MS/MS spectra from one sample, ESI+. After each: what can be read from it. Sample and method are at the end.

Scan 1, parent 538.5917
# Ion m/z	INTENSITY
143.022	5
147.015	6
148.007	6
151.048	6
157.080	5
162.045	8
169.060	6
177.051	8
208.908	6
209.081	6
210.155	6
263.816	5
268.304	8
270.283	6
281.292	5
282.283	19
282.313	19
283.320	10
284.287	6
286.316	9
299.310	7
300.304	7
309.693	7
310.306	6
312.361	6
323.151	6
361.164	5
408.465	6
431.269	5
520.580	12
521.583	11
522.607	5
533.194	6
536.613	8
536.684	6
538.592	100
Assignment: Losses from the precursor: H2O to 520.580. Formula: undetermined. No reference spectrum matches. Eluted at 11.8 min.

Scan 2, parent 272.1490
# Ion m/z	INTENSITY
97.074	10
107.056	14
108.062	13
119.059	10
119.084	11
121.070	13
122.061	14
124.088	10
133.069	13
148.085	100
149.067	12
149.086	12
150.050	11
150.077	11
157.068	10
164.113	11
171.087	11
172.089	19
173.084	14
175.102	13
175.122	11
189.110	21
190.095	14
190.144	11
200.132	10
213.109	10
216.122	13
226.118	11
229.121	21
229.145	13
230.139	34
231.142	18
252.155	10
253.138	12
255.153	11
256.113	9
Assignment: Losses from the precursor: C2H2O to 230.139. Formula: undetermined. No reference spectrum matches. Eluted at 13.1 min.

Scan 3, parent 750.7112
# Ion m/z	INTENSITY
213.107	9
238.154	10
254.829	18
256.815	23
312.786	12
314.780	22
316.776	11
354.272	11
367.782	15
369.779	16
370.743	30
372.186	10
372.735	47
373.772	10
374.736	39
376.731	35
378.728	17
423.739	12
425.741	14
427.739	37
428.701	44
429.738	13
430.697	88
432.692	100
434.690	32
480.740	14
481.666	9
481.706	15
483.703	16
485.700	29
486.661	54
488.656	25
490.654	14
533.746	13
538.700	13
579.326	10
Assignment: Ion formula probably C51H92NO2+. Some main peaks are unassigned, so the spectrum may be mixed. Eluted at 10.5 min.

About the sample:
Acquired on: maXis
Run type: blank
Method: maXis QTOF
Title: Coral Interface Metabolomics
